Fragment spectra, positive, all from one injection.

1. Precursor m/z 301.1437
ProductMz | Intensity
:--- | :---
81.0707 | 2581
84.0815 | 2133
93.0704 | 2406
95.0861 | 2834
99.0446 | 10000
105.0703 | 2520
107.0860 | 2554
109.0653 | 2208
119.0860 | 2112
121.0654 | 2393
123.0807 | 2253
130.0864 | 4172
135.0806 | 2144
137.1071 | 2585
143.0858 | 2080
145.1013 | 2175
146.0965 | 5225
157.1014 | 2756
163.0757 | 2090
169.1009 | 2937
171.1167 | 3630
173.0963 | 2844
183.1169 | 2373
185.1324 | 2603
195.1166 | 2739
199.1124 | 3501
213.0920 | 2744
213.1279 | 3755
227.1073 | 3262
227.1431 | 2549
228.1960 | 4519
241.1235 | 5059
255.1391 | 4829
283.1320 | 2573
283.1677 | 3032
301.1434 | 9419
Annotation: Neutral losses: CH2O2 to 255.1391, C2H4O2 to 241.1235, C2H2O3 to 227.1431, C5H8O4 to 169.1009. Fragments with one fitting formula: 171.1167 C13H15+, 169.1009 C13H13+, 157.1014 C12H13+, 146.0965 C10H12N+, 137.1071 C8H13N2+, 99.0446 C5H7O2+, 95.0861 C7H11+, 81.0707 C6H9+. No formula scored well. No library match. Retention time: 6.9 min.

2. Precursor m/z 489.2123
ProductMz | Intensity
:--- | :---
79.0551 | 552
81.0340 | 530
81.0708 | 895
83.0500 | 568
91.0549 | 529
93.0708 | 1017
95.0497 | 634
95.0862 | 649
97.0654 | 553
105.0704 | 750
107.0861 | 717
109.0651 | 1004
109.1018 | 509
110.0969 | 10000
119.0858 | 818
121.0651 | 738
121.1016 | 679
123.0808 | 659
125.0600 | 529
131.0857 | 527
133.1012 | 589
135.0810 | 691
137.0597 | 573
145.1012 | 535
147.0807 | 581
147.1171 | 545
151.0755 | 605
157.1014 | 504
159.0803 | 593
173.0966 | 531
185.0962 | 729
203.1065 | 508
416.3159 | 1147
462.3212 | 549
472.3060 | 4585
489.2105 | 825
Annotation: Ion formula probably C26H33O9+. This spectrum alone may not be enough to confirm it. Much of the strong signal is not assigned to this ion. Retention time: 7.0 min.

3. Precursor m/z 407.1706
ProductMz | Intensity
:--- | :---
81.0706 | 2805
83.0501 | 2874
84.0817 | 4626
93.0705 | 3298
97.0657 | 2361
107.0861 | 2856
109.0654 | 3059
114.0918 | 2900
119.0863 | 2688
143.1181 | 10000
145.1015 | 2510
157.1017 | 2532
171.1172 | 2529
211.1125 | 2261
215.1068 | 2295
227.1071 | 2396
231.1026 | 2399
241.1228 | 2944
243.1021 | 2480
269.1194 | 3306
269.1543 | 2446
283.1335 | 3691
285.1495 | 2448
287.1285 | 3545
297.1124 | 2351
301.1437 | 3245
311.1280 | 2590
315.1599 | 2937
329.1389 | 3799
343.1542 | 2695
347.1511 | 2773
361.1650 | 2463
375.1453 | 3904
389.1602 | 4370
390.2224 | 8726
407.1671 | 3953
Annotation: Neutral losses: H2O to 389.1602, CH4O to 375.1453, C2H4O2 to 347.1511, CH2O2 + H2O to 343.1542. Fragments with one fitting formula: 157.1017 C12H13+, 119.0863 C9H11+, 109.0654 C7H9O+, 107.0861 C8H11+, 93.0705 C7H9+, 84.0817 C5H10N+, 83.0501 C5H7O+, 81.0706 C6H9+. Commonly read as 84.0817 (lysine or pipecolate immonium), though other structures fit. No formula scored well. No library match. Retention time: 7.0 min.

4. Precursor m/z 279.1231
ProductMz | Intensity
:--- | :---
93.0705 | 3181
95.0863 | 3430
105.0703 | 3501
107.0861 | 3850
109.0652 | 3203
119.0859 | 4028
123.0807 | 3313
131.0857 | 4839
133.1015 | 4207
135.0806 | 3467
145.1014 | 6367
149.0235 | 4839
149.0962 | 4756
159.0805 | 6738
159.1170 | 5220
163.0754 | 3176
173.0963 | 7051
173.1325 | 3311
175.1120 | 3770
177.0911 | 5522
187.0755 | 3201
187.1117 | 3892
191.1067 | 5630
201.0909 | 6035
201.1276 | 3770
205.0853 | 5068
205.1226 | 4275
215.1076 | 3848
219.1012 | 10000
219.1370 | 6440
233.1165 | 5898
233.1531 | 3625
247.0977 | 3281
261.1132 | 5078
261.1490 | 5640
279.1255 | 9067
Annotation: Neutral losses: H2O to 261.1132, CH4O to 247.0977, CH2O2 + H2O to 215.1076, C2H2O3 to 205.1226. Fragment formulas: 201.0909 C13H13O2+, 191.1067 C12H15O2+, 177.0911 C11H13O2+, 173.0963 C12H13O+, 159.0805 C11H11O+, 145.1014 C11H13+. Ion formula C15H19O5+; adduct and structure open. Retention time: 7.0 min.

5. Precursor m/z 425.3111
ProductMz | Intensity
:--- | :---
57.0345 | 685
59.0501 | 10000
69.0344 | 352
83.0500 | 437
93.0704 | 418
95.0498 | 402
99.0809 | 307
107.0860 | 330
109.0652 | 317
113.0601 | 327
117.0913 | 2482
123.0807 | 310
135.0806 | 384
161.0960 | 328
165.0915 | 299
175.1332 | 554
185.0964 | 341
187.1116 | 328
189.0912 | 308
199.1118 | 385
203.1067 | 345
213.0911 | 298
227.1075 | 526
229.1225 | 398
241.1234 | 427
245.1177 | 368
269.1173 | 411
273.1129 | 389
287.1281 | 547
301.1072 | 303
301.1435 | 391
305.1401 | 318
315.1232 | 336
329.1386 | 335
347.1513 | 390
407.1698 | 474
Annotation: Peaks explained: 175.1332 C9H19O3+, 117.0913 C6H13O2+, 93.0704 C7H9+, 83.0500 C5H7O+, 59.0501 C3H7O+, 57.0345 C3H5O+. [M+H]+ of C21H44O8, probably PPG (7), CC(O)COC(C)COC(C)COC(C)COC(C)COC(C)COC(C)CO. Retention time: 7.0 min.
Structure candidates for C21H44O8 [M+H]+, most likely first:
  PPG (7), CC(O)COC(C)COC(C)COC(C)COC(C)COC(C)COC(C)CO 0.83
  CC(O)COCC(C)OCC(C)OCC(C)OCC(C)OCC(C)OCC(C)O 0.12
  something else 0.05

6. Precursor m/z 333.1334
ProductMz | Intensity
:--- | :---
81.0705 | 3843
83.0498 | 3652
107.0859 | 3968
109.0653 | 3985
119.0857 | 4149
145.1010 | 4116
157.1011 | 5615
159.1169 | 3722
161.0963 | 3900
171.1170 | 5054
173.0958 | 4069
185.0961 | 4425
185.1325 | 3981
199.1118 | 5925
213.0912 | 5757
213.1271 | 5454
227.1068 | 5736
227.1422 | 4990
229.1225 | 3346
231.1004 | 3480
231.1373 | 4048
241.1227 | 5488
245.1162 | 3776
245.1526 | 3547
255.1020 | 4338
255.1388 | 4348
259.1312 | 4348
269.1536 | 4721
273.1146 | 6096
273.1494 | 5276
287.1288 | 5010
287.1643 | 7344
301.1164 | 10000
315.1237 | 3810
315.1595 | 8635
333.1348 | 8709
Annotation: Neutral losses: H2O to 315.1237, CH2O2 to 287.1288, C6H8O6 to 157.1011. Fragment formulas: 273.1146 C16H17O4+, 213.0912 C14H13O2+, 199.1118 C14H15O+. Ion formula probably C18H21O6+. Retention time: 7.0 min.

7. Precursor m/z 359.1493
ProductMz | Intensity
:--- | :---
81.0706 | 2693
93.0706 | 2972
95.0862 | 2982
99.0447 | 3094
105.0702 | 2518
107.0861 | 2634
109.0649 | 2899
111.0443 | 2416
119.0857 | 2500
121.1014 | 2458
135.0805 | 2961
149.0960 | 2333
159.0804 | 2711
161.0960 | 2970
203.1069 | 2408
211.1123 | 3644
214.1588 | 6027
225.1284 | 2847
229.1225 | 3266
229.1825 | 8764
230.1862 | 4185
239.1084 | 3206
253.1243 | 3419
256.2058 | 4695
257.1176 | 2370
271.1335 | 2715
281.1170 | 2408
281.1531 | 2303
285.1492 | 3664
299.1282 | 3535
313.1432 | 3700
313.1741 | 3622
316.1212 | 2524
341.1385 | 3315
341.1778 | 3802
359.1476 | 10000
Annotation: Neutral losses: H2O to 341.1385, CH2O2 to 313.1432, C2H4O2 to 299.1282, C2H2O3 to 285.1492. C20H23O6+; most likely C20H22O6 as [M+H]+. No structure assigned. Retention time: 7.0 min.

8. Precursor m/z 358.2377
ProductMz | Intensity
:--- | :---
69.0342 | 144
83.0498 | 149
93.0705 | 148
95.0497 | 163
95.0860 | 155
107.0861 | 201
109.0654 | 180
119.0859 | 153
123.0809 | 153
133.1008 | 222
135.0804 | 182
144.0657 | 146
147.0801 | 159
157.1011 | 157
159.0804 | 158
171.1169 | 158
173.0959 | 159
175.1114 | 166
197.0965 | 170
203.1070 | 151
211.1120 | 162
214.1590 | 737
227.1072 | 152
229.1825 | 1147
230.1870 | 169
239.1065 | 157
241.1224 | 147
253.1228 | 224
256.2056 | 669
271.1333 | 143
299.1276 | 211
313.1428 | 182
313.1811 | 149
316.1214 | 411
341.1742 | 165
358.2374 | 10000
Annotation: Neutral losses: C2H7N to 313.1811. Fragment formulas: 256.2056 C18H26N+, 214.1590 C15H20N+, 135.0804 C9H11O+, 107.0861 C8H11+. C22H32NO3+; most likely C22H31NO3 as [M+H]+. No structure assigned. Retention time: 7.0 min.

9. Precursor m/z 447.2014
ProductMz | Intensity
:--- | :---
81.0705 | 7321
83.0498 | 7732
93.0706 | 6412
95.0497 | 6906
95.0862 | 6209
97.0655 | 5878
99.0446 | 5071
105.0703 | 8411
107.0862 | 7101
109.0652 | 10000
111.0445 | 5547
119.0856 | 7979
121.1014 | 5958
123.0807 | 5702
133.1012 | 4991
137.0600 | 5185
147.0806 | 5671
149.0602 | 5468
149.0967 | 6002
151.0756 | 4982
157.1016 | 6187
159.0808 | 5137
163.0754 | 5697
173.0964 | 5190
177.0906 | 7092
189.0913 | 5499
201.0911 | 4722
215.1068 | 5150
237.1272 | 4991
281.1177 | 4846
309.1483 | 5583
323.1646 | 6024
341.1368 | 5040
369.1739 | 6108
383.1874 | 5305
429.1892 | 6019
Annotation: Neutral losses: CH2O2 + H2O to 383.1874. Assigned ions: 119.0856 C9H11+, 109.0652 C7H9O+, 105.0703 C8H9+. C24H31O8+; most likely C24H30O8 as [M+H]+. No structure assigned. Retention time: 7.0 min.

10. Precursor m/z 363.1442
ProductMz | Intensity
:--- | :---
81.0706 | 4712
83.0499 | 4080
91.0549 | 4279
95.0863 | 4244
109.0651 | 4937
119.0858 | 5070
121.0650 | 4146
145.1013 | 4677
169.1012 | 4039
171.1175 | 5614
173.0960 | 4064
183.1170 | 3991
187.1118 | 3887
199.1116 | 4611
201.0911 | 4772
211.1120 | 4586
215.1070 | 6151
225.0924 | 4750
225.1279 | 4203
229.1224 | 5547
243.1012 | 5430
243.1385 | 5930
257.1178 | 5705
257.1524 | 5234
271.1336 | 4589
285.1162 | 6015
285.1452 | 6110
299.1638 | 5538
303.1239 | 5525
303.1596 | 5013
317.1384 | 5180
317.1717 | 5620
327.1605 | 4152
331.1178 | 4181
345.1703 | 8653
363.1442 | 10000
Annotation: Neutral losses: CH4O to 331.1178, CH2O2 to 317.1384, C2H4O2 to 303.1239, C6H10O5 to 201.0911. Fragment formulas: 243.1385 C16H19O2+, 215.1070 C14H15O2+. C19H23O7+; most likely C19H22O7 as [M+H]+. No structure assigned. Retention time: 7.0 min.
Structure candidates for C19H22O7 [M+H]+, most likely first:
  Nagilactone C, CC(C)c1oc(=O)cc2c1C(O)C1OC(=O)C3(C)C(O)C4OC4C2(C)C13 0.14
  CC1C(=O)OC2CC34C5OC(=O)C3(OC3OC(=O)C(C)C34C(C)C5C)C21 0.04
  something else 0.82

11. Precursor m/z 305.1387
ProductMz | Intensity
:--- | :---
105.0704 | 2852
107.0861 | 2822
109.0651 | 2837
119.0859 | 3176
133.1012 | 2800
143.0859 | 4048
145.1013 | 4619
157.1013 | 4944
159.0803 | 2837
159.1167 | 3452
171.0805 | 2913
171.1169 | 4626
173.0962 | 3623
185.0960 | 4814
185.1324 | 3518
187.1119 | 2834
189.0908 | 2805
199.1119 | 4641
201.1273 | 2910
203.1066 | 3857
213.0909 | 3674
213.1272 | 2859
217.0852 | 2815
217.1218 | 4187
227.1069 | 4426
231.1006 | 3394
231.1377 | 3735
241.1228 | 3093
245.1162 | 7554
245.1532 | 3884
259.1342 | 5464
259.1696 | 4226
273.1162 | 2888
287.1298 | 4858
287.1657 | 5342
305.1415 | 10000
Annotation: Neutral losses: H2O to 287.1298, CH2O2 to 259.1342, C2H2O3 to 231.1377, C6H10O5 to 143.0859. Main product ions: 287.1298 C17H19O4+, 259.1342 C16H19O3+, 157.1013 C12H13+. Ion formula C17H21O5+; adduct and structure open. Retention time: 7.1 min.

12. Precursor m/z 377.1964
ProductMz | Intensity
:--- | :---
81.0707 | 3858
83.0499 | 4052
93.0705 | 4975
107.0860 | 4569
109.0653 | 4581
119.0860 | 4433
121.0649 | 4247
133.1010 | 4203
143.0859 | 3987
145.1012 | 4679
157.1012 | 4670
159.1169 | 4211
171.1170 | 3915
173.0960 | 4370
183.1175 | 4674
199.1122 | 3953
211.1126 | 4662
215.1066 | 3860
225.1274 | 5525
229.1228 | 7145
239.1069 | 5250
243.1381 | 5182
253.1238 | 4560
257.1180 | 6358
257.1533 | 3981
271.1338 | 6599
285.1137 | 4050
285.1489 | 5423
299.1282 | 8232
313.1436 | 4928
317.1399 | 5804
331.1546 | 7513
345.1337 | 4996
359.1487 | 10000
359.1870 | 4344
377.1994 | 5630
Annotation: Neutral losses: H2O to 359.1870, C2H6O to 331.1546. C21H29O6+; most likely C21H28O6 as [M+H]+. No structure assigned. Retention time: 7.1 min.

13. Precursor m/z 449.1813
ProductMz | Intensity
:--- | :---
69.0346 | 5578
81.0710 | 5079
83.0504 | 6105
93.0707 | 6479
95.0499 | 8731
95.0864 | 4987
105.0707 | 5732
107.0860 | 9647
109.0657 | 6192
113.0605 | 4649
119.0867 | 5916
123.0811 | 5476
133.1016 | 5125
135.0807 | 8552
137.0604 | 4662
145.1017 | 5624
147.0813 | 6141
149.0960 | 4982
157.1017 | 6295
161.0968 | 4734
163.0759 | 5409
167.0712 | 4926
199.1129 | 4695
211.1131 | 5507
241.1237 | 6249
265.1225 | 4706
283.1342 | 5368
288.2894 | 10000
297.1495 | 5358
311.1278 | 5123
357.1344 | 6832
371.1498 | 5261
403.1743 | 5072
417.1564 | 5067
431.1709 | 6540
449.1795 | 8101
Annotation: Neutral losses: H2O to 431.1709, CH4O to 417.1564. Peaks explained: 135.0807 C9H11O+, 107.0860 C8H11+, 95.0499 C6H7O+. C23H29O9+; most likely C23H28O9 as [M+H]+. No structure assigned. Retention time: 7.1 min.

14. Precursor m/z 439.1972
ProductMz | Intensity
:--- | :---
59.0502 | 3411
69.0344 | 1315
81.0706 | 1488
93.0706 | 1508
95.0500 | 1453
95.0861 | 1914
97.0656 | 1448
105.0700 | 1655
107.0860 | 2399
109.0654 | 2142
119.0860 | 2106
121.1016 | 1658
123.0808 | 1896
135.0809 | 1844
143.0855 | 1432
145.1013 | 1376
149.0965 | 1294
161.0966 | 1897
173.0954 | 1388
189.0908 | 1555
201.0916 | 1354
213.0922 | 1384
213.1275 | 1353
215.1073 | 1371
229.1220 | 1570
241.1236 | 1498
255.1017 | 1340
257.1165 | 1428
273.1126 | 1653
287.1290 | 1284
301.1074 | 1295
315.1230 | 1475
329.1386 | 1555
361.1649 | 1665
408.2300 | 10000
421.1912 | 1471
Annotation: Peaks explained: 161.0966 C11H13O+, 119.0860 C9H11+, 109.0654 C7H9O+, 107.0860 C8H11+, 95.0861 C7H11+, 59.0502 C3H7O+. Ion formula C22H31O9+; adduct and structure open. Retention time: 7.1 min.

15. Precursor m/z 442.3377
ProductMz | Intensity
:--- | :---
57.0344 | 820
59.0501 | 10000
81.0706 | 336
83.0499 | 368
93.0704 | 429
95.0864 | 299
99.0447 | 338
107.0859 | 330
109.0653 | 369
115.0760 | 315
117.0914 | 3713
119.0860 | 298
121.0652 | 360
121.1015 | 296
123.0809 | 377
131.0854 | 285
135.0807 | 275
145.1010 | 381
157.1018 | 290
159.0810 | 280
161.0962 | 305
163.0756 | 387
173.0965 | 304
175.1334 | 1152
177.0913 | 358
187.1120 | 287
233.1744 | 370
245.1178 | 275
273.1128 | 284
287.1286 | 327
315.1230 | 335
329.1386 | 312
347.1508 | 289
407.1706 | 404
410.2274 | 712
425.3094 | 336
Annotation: Fragment formulas: 117.0914 C6H13O2+, 59.0501 C3H7O+. [M+NH4]+ of C21H44O8; best candidate, uncertain: PPG (7), CC(O)COC(C)COC(C)COC(C)COC(C)COC(C)COC(C)CO. Likely class: Organooxygen compounds. Retention time: 7.1 min.
Structure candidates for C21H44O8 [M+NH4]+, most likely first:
  PPG (7), CC(O)COC(C)COC(C)COC(C)COC(C)COC(C)COC(C)CO 0.67
  CC(O)COCC(C)OCC(C)OCC(C)OCC(C)OCC(C)OCC(C)O 0.05
  something else 0.28

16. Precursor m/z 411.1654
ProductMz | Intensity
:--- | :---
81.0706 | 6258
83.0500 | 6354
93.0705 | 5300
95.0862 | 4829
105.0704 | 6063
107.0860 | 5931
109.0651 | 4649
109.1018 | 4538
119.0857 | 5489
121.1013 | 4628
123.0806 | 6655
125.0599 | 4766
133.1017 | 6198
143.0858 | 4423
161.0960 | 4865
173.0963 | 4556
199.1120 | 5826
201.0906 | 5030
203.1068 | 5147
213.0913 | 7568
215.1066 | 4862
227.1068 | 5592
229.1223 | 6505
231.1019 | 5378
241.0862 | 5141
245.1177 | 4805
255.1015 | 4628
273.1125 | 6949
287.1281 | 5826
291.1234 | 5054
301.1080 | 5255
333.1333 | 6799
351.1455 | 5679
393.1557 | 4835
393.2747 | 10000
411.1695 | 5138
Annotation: Neutral losses: H2O to 393.1557, C2H4O2 to 351.1455, C6H12O6 to 231.1019. Peaks explained: 333.1333 C18H21O6+, 273.1125 C16H17O4+, 229.1223 C15H17O2+, 213.0913 C14H13O2+. C20H27O9+; most likely C20H26O9 as [M+H]+. No structure assigned. Retention time: 7.1 min.

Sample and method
Source given for the study: environmental samples
Method: laboratory 12
Extract: PPL solid-phase extraction
Material: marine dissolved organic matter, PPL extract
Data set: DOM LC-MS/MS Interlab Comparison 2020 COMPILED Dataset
